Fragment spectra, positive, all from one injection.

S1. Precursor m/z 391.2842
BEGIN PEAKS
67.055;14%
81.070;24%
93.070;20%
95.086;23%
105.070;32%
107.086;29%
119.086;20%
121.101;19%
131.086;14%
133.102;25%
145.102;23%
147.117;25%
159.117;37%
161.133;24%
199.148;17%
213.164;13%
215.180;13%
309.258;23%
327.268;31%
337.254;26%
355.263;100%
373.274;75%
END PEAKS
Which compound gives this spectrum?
Likely formula C24H38O4 ([M+H]+, ion C24H39O4+). Class: Steroids and steroid derivatives. Confidence 0.80. Eluted at 317 s. Energy setting: 40.
Possible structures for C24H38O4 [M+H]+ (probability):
- CC(CCC(=O)O)C1CCC2C3CC(=O)C4CC(O)CCC4(C)C3CCC12C (9%)
- 3beta,7beta-Dihydroxychol-5-en-24-oic Acid, CC(CCC(=O)O)C1CCC2C3C(O)C=C4CC(O)CCC4(C)C3CCC12C (5%)
- not listed (86%)
Peaks:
- 373.274: C24H37O3+ loss of H2O
- 337.254: C24H33O+ loss of 3 H2O
- 215.180: C16H23+
- 199.148: C15H19+
- 161.133: C12H17+
- 159.117: C12H15+
- 147.117: C11H15+
- 145.102: C11H13+
- 133.102: C10H13+
- 131.086: C10H11+
- 121.101: C9H13+
- 119.086: C9H11+
- 107.086: C8H11+
- 105.070: C8H9+
- 95.086: C7H11+
- 93.070: C7H9+
- 81.070: C6H9+
- 67.055: C5H7+

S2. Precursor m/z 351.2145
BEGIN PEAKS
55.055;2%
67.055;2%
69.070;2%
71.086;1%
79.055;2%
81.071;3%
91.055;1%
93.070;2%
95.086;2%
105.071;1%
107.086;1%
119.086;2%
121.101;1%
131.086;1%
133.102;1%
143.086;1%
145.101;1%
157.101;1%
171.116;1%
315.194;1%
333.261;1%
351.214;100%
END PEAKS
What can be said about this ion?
Ion formula probably C18H32NaO5+. Confidence 0.72. Eluted at 311 s. Energy setting: 40.
Peaks:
- 351.214: C18H32NaO5+ precursor
- 157.101: C12H13+
- 145.101: C11H13+
- 143.086: C11H11+
- 133.102: C10H13+
- 131.086: C10H11+
- 121.101: C9H13+
- 119.086: C9H11+
- 107.086: C8H11+
- 105.071: C8H9+
- 95.086: C7H11+
- 93.070: C7H9+
- 91.055: C7H7+
- 81.071: C6H9+
- 79.055: C6H7+
- 71.086: C5H11+
- 69.070: C5H9+
- 67.055: C5H7+
- 55.055: C4H7+

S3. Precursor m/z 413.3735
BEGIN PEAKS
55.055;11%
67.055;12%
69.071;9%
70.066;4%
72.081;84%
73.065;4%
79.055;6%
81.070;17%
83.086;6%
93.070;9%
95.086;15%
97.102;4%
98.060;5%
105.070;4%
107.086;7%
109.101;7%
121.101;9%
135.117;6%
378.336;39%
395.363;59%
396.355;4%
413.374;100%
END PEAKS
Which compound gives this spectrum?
Likely formula C24H48N2O3 ([M+H]+, ion C24H49N2O3+). Confidence 0.72. Eluted at 303 s. Energy setting: 40.
Peaks:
- 413.374: C24H49N2O3+ precursor
- 135.117: C10H15+
- 121.101: C9H13+
- 109.101: C8H13+
- 107.086: C8H11+
- 105.070: C8H9+
- 98.060: C5H8NO+
- 97.102: C7H13+
- 95.086: C7H11+
- 93.070: C7H9+
- 83.086: C6H11+
- 81.070: C6H9+
- 79.055: C6H7+
- 73.065: C4H9O+
- 72.081: C4H10N+
- 70.066: C4H8N+
- 69.071: C5H9+
- 67.055: C5H7+
- 55.055: C4H7+

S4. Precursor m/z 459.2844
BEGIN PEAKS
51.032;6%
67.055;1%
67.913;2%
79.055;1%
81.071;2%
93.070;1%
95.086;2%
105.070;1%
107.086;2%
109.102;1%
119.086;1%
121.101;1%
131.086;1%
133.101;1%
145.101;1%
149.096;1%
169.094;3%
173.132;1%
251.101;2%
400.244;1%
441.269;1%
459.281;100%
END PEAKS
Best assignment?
Low-mass fragments fit 133.101 C10H13+, 131.086 C10H11+, 121.101 C9H13+, 119.086 C9H11+, 109.102 C8H13+, 107.086 C8H11+, 105.070 C8H9+, 95.086 C7H11+, 93.070 C7H9+, 81.071 C6H9+, 79.055 C6H7+, 67.055 C5H7+. Eluted at 305 s. Energy setting: 40.

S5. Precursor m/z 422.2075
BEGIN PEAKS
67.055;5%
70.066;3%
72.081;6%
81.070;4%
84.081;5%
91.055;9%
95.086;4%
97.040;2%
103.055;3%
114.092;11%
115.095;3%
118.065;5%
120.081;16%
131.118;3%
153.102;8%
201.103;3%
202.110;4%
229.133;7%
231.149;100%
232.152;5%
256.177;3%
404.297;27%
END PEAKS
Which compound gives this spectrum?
Likely formula C24H27N3O4 ([M+H]+, ion C24H28N3O4+). Eluted at 315 s. Energy setting: 40.

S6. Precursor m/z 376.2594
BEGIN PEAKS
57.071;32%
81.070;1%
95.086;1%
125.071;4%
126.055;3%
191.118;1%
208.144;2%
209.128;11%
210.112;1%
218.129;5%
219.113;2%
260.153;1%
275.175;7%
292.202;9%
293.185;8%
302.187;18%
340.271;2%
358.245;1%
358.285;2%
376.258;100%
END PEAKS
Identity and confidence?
Low-mass fragments fit 125.071 C6H9N2O+, 57.071 C4H9+. Eluted at 330 s. Energy setting: 40.

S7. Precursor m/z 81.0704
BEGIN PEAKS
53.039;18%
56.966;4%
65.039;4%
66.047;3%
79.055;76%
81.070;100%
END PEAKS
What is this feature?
Mass differences fit C2H4 to 53.039. Low-mass fragments fit 79.055 C6H7+, 65.039 C5H5+. Eluted at 344 s. Energy setting: 40.

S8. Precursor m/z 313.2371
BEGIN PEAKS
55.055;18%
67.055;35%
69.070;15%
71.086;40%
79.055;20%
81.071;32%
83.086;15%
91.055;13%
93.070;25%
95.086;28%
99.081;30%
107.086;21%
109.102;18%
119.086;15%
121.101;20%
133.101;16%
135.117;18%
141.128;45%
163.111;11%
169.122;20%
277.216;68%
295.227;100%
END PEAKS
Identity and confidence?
Composition C18H33O4+; not identified further. Confidence 1.00. Eluted at 294 s. Energy setting: 40.
Peaks:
- 169.122: C10H17O2+
- 163.111: C11H15O+
- 141.128: C9H17O+
- 135.117: C10H15+
- 133.101: C10H13+
- 121.101: C9H13+
- 119.086: C9H11+
- 109.102: C8H13+
- 107.086: C8H11+
- 99.081: C6H11O+
- 95.086: C7H11+
- 93.070: C7H9+
- 91.055: C7H7+
- 83.086: C6H11+
- 81.071: C6H9+
- 79.055: C6H7+
- 71.086: C5H11+
- 69.070: C5H9+
- 67.055: C5H7+
- 55.055: C4H7+

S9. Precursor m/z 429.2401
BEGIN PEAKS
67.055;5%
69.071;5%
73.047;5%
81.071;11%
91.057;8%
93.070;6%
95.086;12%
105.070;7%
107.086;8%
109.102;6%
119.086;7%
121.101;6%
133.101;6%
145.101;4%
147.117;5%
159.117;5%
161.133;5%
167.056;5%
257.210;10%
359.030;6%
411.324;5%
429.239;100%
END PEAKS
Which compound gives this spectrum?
Low-mass fragments fit 161.133 C12H17+, 159.117 C12H15+, 147.117 C11H15+, 145.101 C11H13+, 133.101 C10H13+, 121.101 C9H13+, 119.086 C9H11+, 109.102 C8H13+, 107.086 C8H11+, 105.070 C8H9+, 95.086 C7H11+, 93.070 C7H9+, 81.071 C6H9+, 69.071 C5H9+, 67.055 C5H7+. Eluted at 335 s. Energy setting: 40.

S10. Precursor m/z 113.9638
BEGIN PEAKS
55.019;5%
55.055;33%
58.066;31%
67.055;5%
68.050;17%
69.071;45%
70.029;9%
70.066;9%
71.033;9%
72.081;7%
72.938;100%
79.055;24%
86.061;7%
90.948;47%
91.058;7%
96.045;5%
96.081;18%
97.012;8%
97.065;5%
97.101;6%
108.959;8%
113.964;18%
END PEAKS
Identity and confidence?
Reads as iron adduct ion (FeC2H4NO+). Confidence 0.97. The spectrum may be mixed. Eluted at 347 s. Energy setting: 40.

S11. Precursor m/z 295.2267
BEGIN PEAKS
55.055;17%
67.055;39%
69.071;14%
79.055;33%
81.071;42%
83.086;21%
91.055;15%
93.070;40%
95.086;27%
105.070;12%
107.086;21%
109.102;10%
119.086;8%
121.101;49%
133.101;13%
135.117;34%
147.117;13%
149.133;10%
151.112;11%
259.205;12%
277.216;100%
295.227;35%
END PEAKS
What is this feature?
Composition C18H31O3+; not identified further. Confidence 1.00. Eluted at 298 s. Energy setting: 40.
Peaks:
- 295.227: C18H31O3+ precursor
- 151.112: C10H15O+
- 149.133: C11H17+
- 147.117: C11H15+
- 135.117: C10H15+
- 133.101: C10H13+
- 121.101: C9H13+
- 119.086: C9H11+
- 109.102: C8H13+
- 107.086: C8H11+
- 105.070: C8H9+
- 95.086: C7H11+
- 93.070: C7H9+
- 91.055: C7H7+
- 83.086: C6H11+
- 81.071: C6H9+
- 79.055: C6H7+
- 69.071: C5H9+
- 67.055: C5H7+
- 55.055: C4H7+

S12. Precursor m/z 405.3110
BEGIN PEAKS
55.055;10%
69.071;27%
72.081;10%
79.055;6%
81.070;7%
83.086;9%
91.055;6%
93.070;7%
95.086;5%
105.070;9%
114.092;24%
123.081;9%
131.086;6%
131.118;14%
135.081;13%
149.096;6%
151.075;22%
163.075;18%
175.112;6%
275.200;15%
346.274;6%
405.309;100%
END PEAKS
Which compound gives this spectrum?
Tentative formulas, best first: C24H41N2O3+ (84% of fragment height). If right, neutral C24H40N2O3, [M+H]+. Assuming C24H41N2O3+: main product ions: 175.112 C12H15O+, 163.075 C10H11O2+, 151.075 C9H11O2+, 149.096 C10H13O+, 135.081 C9H11O+, 131.118 C6H15N2O+, 131.086 C10H11+, 123.081 C8H11O+, 114.092 C6H12NO+, 105.070 C8H9+, 95.086 C7H11+, 93.070 C7H9+, 91.055 C7H7+, 83.086 C6H11+, 81.070 C6H9+, 79.055 C6H7+, 72.081 C4H10N+, 69.071 C5H9+, 55.055 C4H7+. Eluted at 345 s. Energy setting: 40.

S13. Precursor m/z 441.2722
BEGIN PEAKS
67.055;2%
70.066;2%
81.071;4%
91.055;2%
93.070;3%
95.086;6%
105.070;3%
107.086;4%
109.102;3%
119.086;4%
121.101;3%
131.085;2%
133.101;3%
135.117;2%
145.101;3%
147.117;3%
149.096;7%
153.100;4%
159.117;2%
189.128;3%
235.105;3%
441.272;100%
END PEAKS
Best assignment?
Ion formula probably C24H38N2NaO4+. Another ion of the same compound would help confirm this. Confidence 0.80. Eluted at 305 s. Energy setting: 40.
Peaks:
- 441.272: C24H38N2NaO4+ precursor
- 189.128: C13H17O+
- 159.117: C12H15+
- 153.100: C6H14N2NaO+
- 149.096: C10H13O+
- 147.117: C11H15+
- 145.101: C11H13+
- 135.117: C10H15+
- 133.101: C10H13+
- 131.085: C10H11+
- 121.101: C9H13+
- 119.086: C9H11+
- 109.102: C8H13+
- 107.086: C8H11+
- 105.070: C8H9+
- 95.086: C7H11+
- 93.070: C7H9+
- 91.055: C7H7+
- 81.071: C6H9+
- 70.066: C4H8N+
- 67.055: C5H7+

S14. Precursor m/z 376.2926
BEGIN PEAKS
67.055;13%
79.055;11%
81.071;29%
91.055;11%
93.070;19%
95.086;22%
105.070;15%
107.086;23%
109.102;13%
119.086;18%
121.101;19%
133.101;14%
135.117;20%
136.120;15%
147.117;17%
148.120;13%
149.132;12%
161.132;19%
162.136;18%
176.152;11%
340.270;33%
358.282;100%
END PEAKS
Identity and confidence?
Mass differences fit H2O to 358.282. Low-mass fragments fit 149.132 C11H17+, 135.117 C10H15+, 133.101 C10H13+, 121.101 C9H13+, 119.086 C9H11+, 109.102 C8H13+, 107.086 C8H11+, 105.070 C8H9+, 95.086 C7H11+, 93.070 C7H9+, 91.055 C7H7+, 81.071 C6H9+, 79.055 C6H7+, 67.055 C5H7+. Eluted at 305 s. Energy setting: 40.

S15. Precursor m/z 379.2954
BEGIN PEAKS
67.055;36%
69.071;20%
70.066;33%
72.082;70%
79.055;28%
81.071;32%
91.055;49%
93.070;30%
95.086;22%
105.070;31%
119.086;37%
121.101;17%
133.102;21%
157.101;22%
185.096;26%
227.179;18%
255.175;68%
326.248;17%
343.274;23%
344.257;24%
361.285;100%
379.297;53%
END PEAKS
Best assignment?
Likely formula C22H38N2O3 ([M+H]+, ion C22H39N2O3+). Confidence 0.86. Eluted at 291 s. Energy setting: 40.
Peaks:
- 379.297: C22H39N2O3+ precursor
- 326.248: C22H32NO+ loss of 2 H2O + NH3
- 185.096: C13H13O+
- 157.101: C12H13+
- 133.102: C10H13+
- 121.101: C9H13+
- 119.086: C9H11+
- 105.070: C8H9+
- 95.086: C7H11+
- 93.070: C7H9+
- 91.055: C7H7+
- 81.071: C6H9+
- 79.055: C6H7+
- 72.082: C4H10N+
- 70.066: C4H8N+
- 69.071: C5H9+
- 67.055: C5H7+

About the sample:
Species: Mus musculus
Instrument: ABI Sciex 5600 TripleTOF
Treatment: ovariectomy plus saline injection
Material: Feces
Run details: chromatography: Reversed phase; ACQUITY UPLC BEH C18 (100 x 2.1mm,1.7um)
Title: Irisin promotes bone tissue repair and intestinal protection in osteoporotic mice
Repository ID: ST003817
